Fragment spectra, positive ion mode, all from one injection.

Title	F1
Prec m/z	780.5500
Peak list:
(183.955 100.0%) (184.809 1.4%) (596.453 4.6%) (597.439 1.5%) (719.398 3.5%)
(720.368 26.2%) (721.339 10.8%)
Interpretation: Tentative composition C44H79NO8P+. Class: Glycerophospholipids. Elutes at 1041 s.

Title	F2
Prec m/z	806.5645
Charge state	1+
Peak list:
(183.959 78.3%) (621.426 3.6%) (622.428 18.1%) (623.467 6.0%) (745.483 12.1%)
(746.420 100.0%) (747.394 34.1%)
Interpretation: Tentative composition C46H81NO8P+. Much of the strong signal is not assigned to this ion. Elutes at 1045 s.

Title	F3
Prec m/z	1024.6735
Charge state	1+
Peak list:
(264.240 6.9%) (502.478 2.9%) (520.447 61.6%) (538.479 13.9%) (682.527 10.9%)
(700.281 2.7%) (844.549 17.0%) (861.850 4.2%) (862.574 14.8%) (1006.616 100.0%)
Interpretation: Tentative composition C52H98NO18+. A better scan would help confirm this. Much of the strong signal is not assigned to this ion. Elutes at 1046 s.

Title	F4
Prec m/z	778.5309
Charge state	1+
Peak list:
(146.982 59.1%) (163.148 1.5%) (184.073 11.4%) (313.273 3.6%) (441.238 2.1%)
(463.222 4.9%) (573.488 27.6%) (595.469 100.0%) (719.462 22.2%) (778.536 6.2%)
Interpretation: Tentative composition C42H78NNaO8P+. Elutes at 1058 s.
Assigned peaks: m/z 146.982 C2H5NaO4P+; m/z 463.222 C23H37NaO6P+; m/z 719.462 C39H69NaO8P+ loss of C3H9N; m/z 778.536 precursor

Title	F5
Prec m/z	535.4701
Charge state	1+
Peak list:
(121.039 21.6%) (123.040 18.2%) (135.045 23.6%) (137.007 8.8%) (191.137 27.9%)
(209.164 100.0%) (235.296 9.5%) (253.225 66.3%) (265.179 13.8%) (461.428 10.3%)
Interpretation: The ion is C34H63O4+. A better scan would help confirm this. Much of the strong signal is not assigned to this ion. Elutes at 1062 s.

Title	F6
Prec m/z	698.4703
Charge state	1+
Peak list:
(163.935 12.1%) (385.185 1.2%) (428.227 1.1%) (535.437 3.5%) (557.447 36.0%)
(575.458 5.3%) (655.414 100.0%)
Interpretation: Ion C36H70NNaO8P+, likely [M+Na]+ of C36H70NO8P; structure open. Class: Glycerophospholipids. A better scan would help confirm this. Elutes at 1066 s.
Assigned peaks: m/z 575.458 C34H65NaO3P+

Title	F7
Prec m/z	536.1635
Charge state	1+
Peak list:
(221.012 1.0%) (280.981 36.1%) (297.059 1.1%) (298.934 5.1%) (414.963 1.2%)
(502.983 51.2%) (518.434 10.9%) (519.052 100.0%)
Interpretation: Likely siloxane background ion. A better scan would help confirm this. Elutes at 1094 s.

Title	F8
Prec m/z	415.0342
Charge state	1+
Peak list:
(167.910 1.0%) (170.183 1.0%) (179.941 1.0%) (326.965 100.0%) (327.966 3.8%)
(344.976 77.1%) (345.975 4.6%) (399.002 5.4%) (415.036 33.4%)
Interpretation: Likely inorganic or metal-containing ion. Elutes at 1102 s.

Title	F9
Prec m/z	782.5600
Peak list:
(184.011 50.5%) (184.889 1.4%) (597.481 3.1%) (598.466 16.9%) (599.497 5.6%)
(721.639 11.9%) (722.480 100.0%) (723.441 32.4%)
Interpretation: Tentative composition C42H82NNaO8P+. A better scan would help confirm this. Elutes at 1125 s.

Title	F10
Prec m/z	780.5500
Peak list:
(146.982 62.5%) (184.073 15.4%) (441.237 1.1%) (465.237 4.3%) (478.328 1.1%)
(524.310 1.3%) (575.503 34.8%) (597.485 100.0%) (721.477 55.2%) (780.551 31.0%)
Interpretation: Ion C42H80NNaO8P+, likely [M+Na]+ of C42H80NO8P; structure open. Class: Glycerophospholipids. Elutes at 1127 s.
Assigned peaks: m/z 146.982 C2H5NaO4P+; m/z 465.237 C23H39NaO6P+; m/z 721.477 C39H71NaO8P+ loss of C3H9N; m/z 780.551 precursor

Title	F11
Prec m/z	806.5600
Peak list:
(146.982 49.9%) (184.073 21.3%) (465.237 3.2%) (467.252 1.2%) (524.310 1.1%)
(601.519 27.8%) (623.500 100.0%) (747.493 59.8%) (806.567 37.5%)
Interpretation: Tentative composition C44H82NNaO8P+. A better scan would help confirm this. Elutes at 1131 s.
Assigned peaks: m/z 146.982 C2H5NaO4P+; m/z 747.493 C41H73NaO8P+ loss of C3H9N; m/z 806.567 precursor

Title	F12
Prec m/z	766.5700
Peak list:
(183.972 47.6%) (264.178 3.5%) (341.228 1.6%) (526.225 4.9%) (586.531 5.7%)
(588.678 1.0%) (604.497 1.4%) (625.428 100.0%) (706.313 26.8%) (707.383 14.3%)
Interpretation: Tentative composition C44H81NO7P+. A better scan would help confirm this. Elutes at 1174 s.

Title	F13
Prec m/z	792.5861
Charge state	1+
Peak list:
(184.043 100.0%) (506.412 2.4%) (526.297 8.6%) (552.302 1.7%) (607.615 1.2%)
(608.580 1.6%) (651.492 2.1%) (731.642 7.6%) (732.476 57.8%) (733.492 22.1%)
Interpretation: Tentative composition C46H83NO7P+. Elutes at 1175 s.

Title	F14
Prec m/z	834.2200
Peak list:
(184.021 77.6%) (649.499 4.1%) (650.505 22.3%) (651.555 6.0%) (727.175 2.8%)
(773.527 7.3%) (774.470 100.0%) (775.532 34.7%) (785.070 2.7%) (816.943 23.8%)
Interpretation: Likely siloxane background ion. A better scan would help confirm this. Elutes at 1177 s.

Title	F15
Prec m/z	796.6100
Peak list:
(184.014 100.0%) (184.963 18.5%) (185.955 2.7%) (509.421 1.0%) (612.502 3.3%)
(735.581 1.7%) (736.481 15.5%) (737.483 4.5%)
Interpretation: Tentative composition C46H85NO7P+. What was isolated is the M+2 isotope of that ion. Elutes at 1182 s.

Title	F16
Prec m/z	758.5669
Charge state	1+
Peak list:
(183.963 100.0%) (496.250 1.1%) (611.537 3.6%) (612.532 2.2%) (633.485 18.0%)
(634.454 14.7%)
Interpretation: Tentative composition C42H81NO8P+. A better scan would help confirm this. Elutes at 1184 s.
Assigned peaks: m/z 183.963 C2H3NO7P+; m/z 633.485 C35H70O7P+

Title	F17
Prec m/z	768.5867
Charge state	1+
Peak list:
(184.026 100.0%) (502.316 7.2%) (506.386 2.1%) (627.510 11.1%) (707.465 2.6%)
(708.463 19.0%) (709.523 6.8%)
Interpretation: Tentative composition C44H83NO7P+. Elutes at 1193 s.

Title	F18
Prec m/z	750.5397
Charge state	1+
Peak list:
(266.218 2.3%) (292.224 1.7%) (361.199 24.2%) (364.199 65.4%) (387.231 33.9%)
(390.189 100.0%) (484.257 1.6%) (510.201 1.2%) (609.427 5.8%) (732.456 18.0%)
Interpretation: The ion is C43H77NO7P+. A better scan would help confirm this. Elutes at 1197 s.

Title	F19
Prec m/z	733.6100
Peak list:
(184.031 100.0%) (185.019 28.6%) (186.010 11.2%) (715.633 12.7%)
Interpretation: Tentative composition C41H84N2O6P+. What was isolated is the M+2 isotope of that ion. Elutes at 1203 s.

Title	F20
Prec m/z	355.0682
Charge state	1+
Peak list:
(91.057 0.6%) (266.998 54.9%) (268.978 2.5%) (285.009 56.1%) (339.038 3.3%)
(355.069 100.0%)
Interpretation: Likely siloxane background ion. Elutes at 1205 s.

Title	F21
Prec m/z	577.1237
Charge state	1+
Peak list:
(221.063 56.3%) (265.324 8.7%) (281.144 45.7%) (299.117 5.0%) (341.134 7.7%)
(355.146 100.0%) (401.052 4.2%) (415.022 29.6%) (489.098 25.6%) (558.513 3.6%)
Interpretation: Likely siloxane background ion. A better scan would help confirm this. Elutes at 1205 s.

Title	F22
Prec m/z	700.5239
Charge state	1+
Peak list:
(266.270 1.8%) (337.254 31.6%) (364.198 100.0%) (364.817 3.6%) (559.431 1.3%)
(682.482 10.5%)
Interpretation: Tentative composition C39H75NO7P+. Elutes at 1211 s.

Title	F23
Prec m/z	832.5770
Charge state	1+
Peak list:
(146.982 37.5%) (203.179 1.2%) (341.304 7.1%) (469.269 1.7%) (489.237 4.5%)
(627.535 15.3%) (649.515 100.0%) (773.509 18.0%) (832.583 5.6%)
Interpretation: Tentatively the lipid PC 38:4 (C46H84NO8P, [M+Na]+). Elutes at 1221 s.
Assigned peaks: m/z 146.982 C2H5NaO4P+; m/z 341.304 C21H41O3+; m/z 489.237 C25H39NaO6P+; m/z 773.509 C43H75NaO8P+ loss of C3H9N; m/z 832.583 precursor

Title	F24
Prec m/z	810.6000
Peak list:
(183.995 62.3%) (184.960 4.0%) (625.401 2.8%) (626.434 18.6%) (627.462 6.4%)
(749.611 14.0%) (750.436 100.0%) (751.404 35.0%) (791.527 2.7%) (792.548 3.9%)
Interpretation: Tentative composition C46H85NO8P+. A better scan would help confirm this. Much of the strong signal is not assigned to this ion. Elutes at 1242 s.

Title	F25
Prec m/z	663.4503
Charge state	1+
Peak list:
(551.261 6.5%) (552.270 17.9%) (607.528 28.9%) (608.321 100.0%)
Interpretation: The ion is C42H64O4P+. A better scan would help confirm this. Much of the strong signal is not assigned to this ion. Elutes at 1244 s.

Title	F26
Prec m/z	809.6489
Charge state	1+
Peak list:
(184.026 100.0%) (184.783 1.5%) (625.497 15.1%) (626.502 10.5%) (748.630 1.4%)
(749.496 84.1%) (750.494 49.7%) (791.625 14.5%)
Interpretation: Tentative composition C47H90N2O6P+. A better scan would help confirm this. Elutes at 1250 s.

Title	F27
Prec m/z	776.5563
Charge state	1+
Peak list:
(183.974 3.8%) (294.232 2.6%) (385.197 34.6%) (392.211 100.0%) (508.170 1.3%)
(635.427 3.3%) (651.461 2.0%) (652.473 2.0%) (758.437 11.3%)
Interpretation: The ion is C45H79NO7P+. Class: Glycerophospholipids. A better scan would help confirm this. Elutes at 1270 s.

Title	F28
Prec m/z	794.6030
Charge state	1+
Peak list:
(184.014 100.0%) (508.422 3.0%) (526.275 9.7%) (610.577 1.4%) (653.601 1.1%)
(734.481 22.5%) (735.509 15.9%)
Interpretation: Tentative composition C46H85NO7P+. A better scan would help confirm this. Elutes at 1276 s.

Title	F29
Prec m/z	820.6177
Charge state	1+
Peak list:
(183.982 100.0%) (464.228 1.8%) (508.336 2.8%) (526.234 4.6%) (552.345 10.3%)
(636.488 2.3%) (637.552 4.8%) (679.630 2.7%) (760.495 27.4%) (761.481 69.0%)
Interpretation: Tentative composition C48H87NO7P+. Much of the strong signal is not assigned to this ion. Elutes at 1277 s.

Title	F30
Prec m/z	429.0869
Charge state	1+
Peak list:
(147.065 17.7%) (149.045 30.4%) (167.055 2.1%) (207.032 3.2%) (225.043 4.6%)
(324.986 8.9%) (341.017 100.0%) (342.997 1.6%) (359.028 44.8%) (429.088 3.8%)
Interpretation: Likely siloxane background ion. Elutes at 1285 s.

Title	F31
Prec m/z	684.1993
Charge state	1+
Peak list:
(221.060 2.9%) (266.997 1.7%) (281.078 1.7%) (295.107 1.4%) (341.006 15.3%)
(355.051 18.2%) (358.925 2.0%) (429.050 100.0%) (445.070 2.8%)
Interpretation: Likely siloxane background ion. A better scan would help confirm this. Elutes at 1289 s.

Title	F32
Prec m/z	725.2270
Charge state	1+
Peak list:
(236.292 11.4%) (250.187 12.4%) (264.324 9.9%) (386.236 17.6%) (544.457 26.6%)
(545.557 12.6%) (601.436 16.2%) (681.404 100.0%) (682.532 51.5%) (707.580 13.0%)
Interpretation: Tentative composition C33H41O18+. A better scan would help confirm this. Much of the strong signal is not assigned to this ion. Elutes at 1293 s.

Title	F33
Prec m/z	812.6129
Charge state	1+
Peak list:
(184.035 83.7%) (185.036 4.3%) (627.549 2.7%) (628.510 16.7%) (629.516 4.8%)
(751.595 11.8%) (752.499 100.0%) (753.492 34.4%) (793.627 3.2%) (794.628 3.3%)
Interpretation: The ion is C46H87NO8P+. Much of the strong signal is not assigned to this ion. Elutes at 1302 s.

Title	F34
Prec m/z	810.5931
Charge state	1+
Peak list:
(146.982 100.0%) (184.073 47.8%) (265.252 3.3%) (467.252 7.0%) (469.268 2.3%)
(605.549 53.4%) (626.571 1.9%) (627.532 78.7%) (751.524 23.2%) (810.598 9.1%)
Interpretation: Tentative composition C44H86NNaO8P+. A better scan would help confirm this. Elutes at 1309 s.
Assigned peaks: m/z 146.982 C2H5NaO4P+; m/z 467.252 C23H41NaO6P+; m/z 751.524 C41H77NaO8P+ loss of C3H9N; m/z 810.598 precursor

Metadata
Organism or sample type: Homo sapiens
MS platform: LTQ Velos ETD
Clinical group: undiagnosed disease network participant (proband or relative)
Method: LC-MS/MS lipidomics positive mode
Material: blood plasma
Data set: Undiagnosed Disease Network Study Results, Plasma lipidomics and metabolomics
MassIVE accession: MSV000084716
